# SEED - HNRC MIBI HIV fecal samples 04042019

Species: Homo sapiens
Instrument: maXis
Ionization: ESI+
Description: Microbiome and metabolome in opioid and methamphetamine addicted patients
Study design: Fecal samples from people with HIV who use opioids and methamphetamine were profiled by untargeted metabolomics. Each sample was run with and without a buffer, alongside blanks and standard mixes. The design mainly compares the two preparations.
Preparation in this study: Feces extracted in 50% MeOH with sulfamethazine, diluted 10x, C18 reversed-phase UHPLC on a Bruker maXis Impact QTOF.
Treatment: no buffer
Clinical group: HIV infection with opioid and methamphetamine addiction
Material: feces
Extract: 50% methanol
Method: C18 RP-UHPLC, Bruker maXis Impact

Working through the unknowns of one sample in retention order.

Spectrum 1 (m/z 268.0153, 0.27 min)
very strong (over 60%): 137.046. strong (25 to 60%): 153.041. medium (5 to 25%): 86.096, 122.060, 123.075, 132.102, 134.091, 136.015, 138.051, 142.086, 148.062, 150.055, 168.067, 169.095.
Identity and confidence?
No confident match or formula.

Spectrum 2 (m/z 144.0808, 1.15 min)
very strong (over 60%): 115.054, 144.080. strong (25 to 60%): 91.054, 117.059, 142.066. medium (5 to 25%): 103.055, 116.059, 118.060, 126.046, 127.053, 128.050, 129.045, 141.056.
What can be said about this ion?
Composition C10H10N+; not identified further.

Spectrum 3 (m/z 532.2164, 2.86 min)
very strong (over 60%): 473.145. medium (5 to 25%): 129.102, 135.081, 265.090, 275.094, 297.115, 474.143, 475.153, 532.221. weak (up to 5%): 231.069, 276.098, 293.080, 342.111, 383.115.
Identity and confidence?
Fragments with one fitting formula: 135.081 C9H11O+, 129.102 C6H13N2O+.
